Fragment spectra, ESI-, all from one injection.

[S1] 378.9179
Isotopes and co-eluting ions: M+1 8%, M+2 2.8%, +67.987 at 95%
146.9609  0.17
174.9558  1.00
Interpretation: Likely inorganic or metal-containing ion. Confidence 0.65. Observed at 7.4 min. Collision energy 30.

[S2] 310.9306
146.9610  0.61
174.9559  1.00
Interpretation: Likely inorganic or metal-containing ion. Confidence 0.80. The spectrum may be mixed. Observed at 7.4 min. Collision energy 30.

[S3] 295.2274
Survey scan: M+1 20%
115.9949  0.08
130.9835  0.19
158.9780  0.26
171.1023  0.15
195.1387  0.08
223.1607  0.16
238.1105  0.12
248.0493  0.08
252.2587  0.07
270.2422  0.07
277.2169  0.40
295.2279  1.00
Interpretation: Ion formula C18H31O3-; adduct and structure open. Observed at 7.4 min. Collision energy 30.

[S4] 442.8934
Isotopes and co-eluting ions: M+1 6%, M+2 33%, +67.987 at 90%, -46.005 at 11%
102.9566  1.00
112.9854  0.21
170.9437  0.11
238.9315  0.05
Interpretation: Likely inorganic or metal-containing ion. Confidence 0.80. Observed at 7.4 min. Collision energy 30.

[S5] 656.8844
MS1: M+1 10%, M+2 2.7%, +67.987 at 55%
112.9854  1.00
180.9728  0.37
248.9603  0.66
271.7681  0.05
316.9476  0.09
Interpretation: Likely inorganic or metal-containing ion. Confidence 0.80. Observed at 7.4 min. Collision energy 30.

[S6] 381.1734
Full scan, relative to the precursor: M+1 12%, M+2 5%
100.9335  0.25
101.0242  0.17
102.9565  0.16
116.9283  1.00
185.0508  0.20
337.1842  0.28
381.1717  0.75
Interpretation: Mass differences fit CO2 to 337.1842. Observed at 7.4 min. Collision energy 30.

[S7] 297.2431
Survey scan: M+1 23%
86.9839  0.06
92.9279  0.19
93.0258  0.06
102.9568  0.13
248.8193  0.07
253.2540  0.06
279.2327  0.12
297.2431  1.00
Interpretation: Tentative composition C18H33O3-. Observed at 7.4 min. Collision energy 30.

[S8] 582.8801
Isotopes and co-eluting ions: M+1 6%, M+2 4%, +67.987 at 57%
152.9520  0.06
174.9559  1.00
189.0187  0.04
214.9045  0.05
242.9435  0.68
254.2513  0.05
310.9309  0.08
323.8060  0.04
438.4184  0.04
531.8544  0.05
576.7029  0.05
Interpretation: Likely inorganic or metal-containing ion. Confidence 0.80. Observed at 7.4 min. Collision energy 30.

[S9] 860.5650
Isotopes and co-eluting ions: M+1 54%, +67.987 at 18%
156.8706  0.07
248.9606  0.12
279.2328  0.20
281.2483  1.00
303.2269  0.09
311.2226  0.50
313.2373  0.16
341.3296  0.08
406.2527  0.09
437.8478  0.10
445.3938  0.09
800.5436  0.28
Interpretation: A weak lead: PC 36:3;O2, C44H82NO10P, [M+HCOO]-. Confidence 0.75. Observed at 7.4 min. Collision energy 30.
Peak assignments: 279.2328 = C18H31O2- | 281.2483 = C18H33O2- | 311.2226 = C18H31O4- | 313.2373 = C18H33O4- | 800.5436 = C43H79NO10P- (loss of C2H4O2)

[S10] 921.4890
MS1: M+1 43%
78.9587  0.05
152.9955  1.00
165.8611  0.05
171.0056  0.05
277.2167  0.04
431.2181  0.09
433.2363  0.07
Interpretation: Tentatively CCC=CC=CC=CCCCCCCCCCC(=O)OCC(O)COP(=O)(O)OCC(O)COP(=O)(O)OCC(O)COC(=O)CCCCCCCCC=CC=CCCCCC or a related isomer (C45H80O15P2, [M-H]-). Class: Glycerophospholipids. Confidence 0.52. Observed at 7.4 min. Collision energy 30.
Peak assignments: 78.9587 = O3P- | 152.9955 = C3H6O5P- | 171.0056 = C3H8O6P- | 277.2167 = C18H29O2- | 431.2181 = C21H36O7P-
Candidates for C45H80O15P2 [M-H]-, with the chance of each: CCC=CC=CC=CCCCCCCCCCC(=O)OCC(O)COP(=O)(O)OCC(O)COP(=O)(O)OCC(O)COC(=O)CCCCCCCCC=CC=CCCCCC, p=42% | other, p=58%

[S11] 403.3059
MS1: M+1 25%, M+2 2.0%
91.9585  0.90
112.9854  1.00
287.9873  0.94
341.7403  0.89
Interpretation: Tentative composition C22H43O6-. Some main peaks are unassigned, so the spectrum may be mixed. Observed at 7.4 min. Collision energy 30.

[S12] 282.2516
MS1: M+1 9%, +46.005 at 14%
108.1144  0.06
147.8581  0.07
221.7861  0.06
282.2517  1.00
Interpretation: Tentative composition C18H33O2-. What was isolated is the M+1 isotope of that ion. Observed at 7.4 min. Collision energy 30.

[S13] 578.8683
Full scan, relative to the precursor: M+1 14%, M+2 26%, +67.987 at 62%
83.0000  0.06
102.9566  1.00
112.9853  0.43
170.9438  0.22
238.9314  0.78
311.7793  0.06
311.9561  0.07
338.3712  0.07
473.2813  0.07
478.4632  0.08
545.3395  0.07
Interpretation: Likely inorganic or metal-containing ion. Confidence 0.80. Observed at 7.4 min. Collision energy 30.

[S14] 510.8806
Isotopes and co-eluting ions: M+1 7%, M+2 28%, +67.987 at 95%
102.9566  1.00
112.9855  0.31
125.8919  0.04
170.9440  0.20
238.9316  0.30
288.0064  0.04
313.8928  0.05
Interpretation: Likely inorganic or metal-containing ion. Confidence 0.80. Observed at 7.4 min. Collision energy 30.

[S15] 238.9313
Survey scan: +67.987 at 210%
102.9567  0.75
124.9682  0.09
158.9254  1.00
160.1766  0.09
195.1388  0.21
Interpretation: Likely inorganic or metal-containing ion. A better scan would help confirm this. Confidence 0.78. Observed at 7.4 min. Collision energy 30.

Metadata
Source: Helicoverpa armigera
Mass spectrometer: Thermo Fusion Tribrid Orbitrap
Medium: artificial diet
Time: early response (0.5-6 h)
Material: whole larvae
Treatment: artificial diet (control)
Method: negative mode
This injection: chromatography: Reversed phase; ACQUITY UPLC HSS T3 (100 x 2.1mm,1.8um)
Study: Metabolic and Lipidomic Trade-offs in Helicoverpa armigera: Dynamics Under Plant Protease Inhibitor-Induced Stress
